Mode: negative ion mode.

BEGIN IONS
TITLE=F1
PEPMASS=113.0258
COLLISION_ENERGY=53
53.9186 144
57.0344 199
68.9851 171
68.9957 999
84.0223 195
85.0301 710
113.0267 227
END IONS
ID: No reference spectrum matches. No formula scored well. The spectrum may be mixed. Eluted at 11.1 min.

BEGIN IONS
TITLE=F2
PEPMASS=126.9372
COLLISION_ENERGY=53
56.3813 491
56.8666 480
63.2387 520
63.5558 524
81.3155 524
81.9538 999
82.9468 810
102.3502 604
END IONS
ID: Reads as inorganic or metal-containing ion. Estimated probability 0.80. Eluted at 11.1 min.

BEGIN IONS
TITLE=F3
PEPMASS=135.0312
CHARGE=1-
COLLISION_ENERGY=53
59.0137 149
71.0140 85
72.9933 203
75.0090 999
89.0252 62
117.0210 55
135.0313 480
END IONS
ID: Best ion formula, uncertain: C5H3N4O-. A better scan would help confirm this. Some main peaks are unassigned, so the spectrum may be mixed. Eluted at 11.1 min.

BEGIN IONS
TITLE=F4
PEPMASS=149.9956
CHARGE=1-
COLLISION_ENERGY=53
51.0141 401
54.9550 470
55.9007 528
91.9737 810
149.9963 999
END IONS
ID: Reads as inorganic or metal-containing ion. Estimated probability 0.65. Eluted at 11.1 min.

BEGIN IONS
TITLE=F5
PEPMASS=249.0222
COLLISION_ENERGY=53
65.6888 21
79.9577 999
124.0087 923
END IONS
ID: The ion is C4H13N2O6S2-. Class: Organic sulfonic acids and derivatives. Estimated probability 0.95. Eluted at 11.1 min.
Peak formulas, by exact mass: 124.0087 = C2H6NO3S-

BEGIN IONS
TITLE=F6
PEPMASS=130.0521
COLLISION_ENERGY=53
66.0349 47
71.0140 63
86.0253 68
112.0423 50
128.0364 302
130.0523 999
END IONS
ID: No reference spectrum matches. No formula scored well. Losses from the precursor: H2O to 112.0423. Eluted at 11.1 min.

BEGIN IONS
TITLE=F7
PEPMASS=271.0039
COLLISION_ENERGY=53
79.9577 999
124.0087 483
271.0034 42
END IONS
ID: Best ion formula, uncertain: C12H8NaO4S-. This ion alone may not settle the call. Estimated probability 0.86. Eluted at 11.1 min.

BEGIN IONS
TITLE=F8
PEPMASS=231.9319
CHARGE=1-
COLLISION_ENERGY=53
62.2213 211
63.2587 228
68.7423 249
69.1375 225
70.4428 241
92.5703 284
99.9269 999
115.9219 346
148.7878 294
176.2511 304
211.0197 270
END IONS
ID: Reads as inorganic or metal-containing ion. A better scan would help confirm this. Estimated probability 0.78. Eluted at 11.1 min.

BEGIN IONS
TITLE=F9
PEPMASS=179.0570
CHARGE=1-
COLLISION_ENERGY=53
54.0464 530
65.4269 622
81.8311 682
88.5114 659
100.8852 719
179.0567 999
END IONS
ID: Best ion formula, uncertain: C7H7N4O2-. A better scan would help confirm this. Some main peaks are unassigned, so the spectrum may be mixed. Eluted at 11.2 min.

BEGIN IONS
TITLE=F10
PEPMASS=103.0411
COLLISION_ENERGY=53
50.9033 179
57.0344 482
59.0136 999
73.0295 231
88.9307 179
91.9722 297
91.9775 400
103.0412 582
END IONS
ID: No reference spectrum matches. No formula scored well. Eluted at 11.2 min.

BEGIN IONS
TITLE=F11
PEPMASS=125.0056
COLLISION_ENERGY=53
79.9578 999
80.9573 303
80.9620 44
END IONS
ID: Reads as inorganic or metal-containing ion. Estimated probability 0.80. The spectrum may be mixed. Eluted at 11.2 min.

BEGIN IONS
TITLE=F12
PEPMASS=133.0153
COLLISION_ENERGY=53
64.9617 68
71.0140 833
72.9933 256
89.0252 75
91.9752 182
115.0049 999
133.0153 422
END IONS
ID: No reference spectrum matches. No formula scored well. Losses from the precursor: H2O to 115.0049. Eluted at 11.2 min.

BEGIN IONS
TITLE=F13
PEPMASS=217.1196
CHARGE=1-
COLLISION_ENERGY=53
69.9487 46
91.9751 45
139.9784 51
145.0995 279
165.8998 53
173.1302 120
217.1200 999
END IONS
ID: C9H17N2O4-; most likely C9H18N2O4 as [M-H]-. No structure assigned. A better scan would help confirm this. Estimated probability 0.75. Eluted at 11.2 min.
Peak formulas, by exact mass: 217.1200 = C9H17N2O4- (precursor) | 173.1302 = C8H17N2O2- loss of CO2 | 145.0995 = C6H13N2O2- loss of C3H4O2

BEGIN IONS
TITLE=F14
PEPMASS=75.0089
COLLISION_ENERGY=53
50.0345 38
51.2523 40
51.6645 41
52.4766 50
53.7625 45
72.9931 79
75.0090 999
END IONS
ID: The ion is C2H3O3-. May be an in-source fragment. Eluted at 11.3 min.

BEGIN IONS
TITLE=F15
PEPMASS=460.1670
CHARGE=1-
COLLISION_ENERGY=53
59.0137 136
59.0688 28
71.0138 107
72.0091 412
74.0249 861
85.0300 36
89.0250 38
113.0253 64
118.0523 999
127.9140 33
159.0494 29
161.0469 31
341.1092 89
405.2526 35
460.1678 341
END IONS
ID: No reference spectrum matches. No formula scored well. Eluted at 11.3 min.

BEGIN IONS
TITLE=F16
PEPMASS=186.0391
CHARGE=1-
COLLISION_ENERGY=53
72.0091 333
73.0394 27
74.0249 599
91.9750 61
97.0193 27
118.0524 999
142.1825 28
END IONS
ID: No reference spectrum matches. No formula scored well. Eluted at 11.3 min.

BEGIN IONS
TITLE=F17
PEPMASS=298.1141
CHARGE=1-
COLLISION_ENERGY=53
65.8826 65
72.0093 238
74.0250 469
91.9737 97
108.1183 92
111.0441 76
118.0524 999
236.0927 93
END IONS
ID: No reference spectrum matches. No formula scored well. Losses from the precursor: C6H12O6 to 118.0524. Eluted at 11.3 min.

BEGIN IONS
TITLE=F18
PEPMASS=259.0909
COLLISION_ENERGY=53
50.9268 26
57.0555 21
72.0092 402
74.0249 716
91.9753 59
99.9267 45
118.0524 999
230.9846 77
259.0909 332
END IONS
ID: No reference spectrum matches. No formula scored well. Eluted at 11.3 min.

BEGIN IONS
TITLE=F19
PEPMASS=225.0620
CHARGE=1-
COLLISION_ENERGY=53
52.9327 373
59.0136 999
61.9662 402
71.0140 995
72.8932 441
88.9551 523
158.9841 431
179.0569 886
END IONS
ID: Best ion formula, uncertain: C8H9N4O4-. This ion alone may not settle the call. Eluted at 11.3 min.

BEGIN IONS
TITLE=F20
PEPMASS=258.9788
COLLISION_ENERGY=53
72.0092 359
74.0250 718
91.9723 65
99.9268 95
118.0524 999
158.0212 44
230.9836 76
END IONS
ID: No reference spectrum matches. No formula scored well. The spectrum may be mixed. Eluted at 11.3 min.

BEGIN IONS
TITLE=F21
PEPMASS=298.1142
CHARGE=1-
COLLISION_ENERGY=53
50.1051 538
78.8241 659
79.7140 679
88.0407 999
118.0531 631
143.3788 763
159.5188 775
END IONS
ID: The ion is C10H20NO9-. A better scan would help confirm this. Some main peaks are unassigned, so the spectrum may be mixed. Eluted at 11.4 min.

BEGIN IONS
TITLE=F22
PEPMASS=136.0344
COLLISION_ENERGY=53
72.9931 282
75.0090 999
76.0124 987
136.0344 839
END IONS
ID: Best ion formula, uncertain: C5H3N4O-. What was isolated is the M+1 isotope of that ion. Eluted at 11.4 min.

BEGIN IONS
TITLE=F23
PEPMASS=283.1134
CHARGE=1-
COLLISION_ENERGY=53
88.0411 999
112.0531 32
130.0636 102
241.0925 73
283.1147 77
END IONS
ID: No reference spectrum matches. Formula candidates: C9H19N2O8- 0.34. Eluted at 11.4 min.

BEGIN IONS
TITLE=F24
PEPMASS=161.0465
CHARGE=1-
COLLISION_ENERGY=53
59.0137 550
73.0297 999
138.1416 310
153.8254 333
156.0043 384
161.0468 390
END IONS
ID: Best ion formula, uncertain: C7H5N4O-. This ion alone may not settle the call. Some main peaks are unassigned, so the spectrum may be mixed. Eluted at 11.4 min.

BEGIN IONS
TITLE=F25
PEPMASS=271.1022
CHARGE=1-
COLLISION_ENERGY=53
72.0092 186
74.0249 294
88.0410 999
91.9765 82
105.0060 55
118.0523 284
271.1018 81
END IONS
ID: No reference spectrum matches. No formula scored well. Eluted at 11.4 min.

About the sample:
Organism: Rattus norvegicus
Mass spectrometer: Thermo Q Exactive Orbitrap
This injection: time: 3 weeks treatment; material: serum; health: chronic social isolation (depression model); treatment: vehicle (saline); group: Chronic social isolation
Title: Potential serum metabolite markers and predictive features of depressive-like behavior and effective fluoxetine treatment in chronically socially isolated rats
